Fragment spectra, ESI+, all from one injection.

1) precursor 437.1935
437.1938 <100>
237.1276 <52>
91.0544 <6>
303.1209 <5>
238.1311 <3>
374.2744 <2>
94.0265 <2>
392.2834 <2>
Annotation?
Low-mass fragments fit 91.0544 C7H7+. tR 11.1 min.

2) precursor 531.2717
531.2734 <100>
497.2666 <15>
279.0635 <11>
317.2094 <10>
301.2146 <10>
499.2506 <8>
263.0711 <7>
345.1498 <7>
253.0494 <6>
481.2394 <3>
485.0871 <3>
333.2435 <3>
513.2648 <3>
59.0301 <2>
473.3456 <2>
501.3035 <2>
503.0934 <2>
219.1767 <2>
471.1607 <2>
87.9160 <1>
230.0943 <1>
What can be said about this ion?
Tentative formulas, best first: C31H40NaO6+, score 0.34. tR 11.2 min.

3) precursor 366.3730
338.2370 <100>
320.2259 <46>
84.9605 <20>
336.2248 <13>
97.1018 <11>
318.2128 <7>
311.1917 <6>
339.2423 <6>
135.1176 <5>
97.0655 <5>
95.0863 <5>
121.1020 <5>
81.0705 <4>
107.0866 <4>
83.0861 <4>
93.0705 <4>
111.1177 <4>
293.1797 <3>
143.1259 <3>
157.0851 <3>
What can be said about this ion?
Composition C24H48NO+; not identified further. A better scan would help confirm this. Some main peaks are unassigned, so the spectrum may be mixed. tR 11.8 min.

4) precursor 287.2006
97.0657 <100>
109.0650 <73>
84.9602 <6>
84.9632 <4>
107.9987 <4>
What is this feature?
Likely 4-Androstene-3,17-dione, CC12CCC3C(CCC4=CC(=O)CCC43C)C1CCC2=O or a close isomer (C19H26O2, [M+H]+). Class: Steroids and steroid derivatives. (p = 0.78). tR 11.8 min.
Assigned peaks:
109.0650: C7H9O+
97.0657: C6H9O+
Ranked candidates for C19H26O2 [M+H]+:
4-Androstene-3,17-dione, CC12CCC3C(CCC4=CC(=O)CCC43C)C1CCC2=O, p=0.11
CC1C(=O)CCC2C1CC1C2CCC2=CC(=O)CCC21C, p=0.05
other, p=0.84

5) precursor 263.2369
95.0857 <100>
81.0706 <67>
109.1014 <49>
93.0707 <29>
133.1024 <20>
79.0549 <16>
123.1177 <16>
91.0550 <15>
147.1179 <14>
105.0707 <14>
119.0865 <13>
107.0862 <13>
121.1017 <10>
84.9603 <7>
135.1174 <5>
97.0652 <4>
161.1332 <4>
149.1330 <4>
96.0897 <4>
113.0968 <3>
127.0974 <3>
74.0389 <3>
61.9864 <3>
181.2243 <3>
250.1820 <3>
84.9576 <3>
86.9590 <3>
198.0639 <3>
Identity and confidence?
Composition C18H31O+; not identified further. Class: Fatty Acyls. (p = 1.00). tR 11.3 min.
Assigned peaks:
147.1179: C11H15+
135.1174: C10H15+
133.1024: C10H13+
123.1177: C9H15+
121.1017: C9H13+
119.0865: C9H11+
109.1014: C8H13+
107.0862: C8H11+
105.0707: C8H9+
97.0652: C6H9O+
95.0857: C7H11+
93.0707: C7H9+
91.0550: C7H7+
81.0706: C6H9+
79.0549: C6H7+

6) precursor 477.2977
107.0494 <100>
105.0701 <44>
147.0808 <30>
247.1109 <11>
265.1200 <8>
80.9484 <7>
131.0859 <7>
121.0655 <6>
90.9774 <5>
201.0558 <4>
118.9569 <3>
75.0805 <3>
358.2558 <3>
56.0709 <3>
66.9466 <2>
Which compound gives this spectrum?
Low-mass fragments fit 131.0859 C10H11+, 107.0494 C7H7O+, 105.0701 C8H9+. tR 11.7 min.

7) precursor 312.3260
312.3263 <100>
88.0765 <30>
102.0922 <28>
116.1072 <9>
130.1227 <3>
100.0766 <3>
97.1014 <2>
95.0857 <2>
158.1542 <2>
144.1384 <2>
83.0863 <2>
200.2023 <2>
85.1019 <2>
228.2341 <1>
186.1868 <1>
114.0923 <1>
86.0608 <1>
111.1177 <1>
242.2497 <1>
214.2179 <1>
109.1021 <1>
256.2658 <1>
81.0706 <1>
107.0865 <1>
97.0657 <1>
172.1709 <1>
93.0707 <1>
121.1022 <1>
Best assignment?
Likely formula C20H41NO ([M+H]+, ion C20H42NO+). A better scan would help confirm this. (p = 0.88). tR 11.1 min.
Assigned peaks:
312.3263: precursor
200.2023: C12H26NO+
158.1542: C9H20NO+
144.1384: C8H18NO+
130.1227: C7H16NO+
116.1072: C6H14NO+
114.0923: C6H12NO+
102.0922: C5H12NO+
100.0766: C5H10NO+
97.1014: C7H13+
95.0857: C7H11+
88.0765: C4H10NO+
86.0608: C4H8NO+
85.1019: C6H13+
83.0863: C6H11+
Ranked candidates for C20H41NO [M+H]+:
Icosanamide, CCCCCCCCCCCCCCCCCCCC(N)=O, p=0.18
N-octadecylacetamide, CCCCCCCCCCCCCCCCCCNC(C)=O, p=0.03
other, p=0.79

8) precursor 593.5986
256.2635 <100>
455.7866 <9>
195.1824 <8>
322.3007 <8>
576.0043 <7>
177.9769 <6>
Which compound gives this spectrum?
Best ion formula, uncertain: C38H77N2O2+. (p = 0.68). tR 11.6 min.
Assigned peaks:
256.2635: C16H34NO+

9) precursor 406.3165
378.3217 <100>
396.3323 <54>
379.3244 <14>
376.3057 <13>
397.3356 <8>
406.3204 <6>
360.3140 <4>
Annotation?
Mass differences fit CO to 378.3217, CH2O to 376.3057. tR 11.5 min.

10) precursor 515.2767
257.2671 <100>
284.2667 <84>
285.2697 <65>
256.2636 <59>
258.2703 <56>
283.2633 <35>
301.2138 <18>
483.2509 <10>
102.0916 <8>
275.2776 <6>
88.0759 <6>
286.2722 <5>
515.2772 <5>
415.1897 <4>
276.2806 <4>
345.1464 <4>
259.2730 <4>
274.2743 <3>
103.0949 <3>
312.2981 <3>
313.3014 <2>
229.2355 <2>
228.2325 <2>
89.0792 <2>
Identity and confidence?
Mass differences fit CH4O to 483.2509. Low-mass fragments fit 102.0916 C5H12NO+, 88.0759 C4H10NO+. tR 11.2 min.

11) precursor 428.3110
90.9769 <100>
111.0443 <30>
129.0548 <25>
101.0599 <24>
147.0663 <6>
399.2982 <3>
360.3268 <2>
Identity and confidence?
Low-mass fragments fit 147.0663 C7H7N4+, 129.0548 C6H9O3+, 111.0443 C6H7O2+, 101.0599 C5H9O2+. tR 11.5 min.

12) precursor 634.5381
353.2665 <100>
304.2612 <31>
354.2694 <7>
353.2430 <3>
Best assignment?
Tentative formulas, best first: C37H73NNaO5+, score 0.09. tR 11.9 min.

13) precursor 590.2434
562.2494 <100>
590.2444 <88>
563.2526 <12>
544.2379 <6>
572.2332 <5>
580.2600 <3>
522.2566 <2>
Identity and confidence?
Tentative formulas, best first: C24H41NNaO14+, score 0.16. Mass differences fit CO to 562.2494. tR 11.2 min.

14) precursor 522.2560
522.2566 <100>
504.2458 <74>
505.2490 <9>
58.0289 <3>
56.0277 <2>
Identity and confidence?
Tentative formulas, best first: C34H37NO2P+, score 0.78; C23H40NO12+, score 0.21. If right, neutral C34H36NO2P, [M+H]+. Mass differences fit H2O to 504.2458. tR 11.3 min.

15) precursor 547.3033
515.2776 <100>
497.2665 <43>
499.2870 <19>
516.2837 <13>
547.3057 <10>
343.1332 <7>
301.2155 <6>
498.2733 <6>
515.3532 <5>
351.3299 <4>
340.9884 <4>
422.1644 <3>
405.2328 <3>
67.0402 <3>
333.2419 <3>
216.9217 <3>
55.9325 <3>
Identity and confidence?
Best ion formula, uncertain: C32H44NaO6+. (p = 0.56). tR 11.1 min.
Assigned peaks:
547.3057: precursor
515.2776: C31H40NaO5+

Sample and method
Instrument: Thermo Fusion
Run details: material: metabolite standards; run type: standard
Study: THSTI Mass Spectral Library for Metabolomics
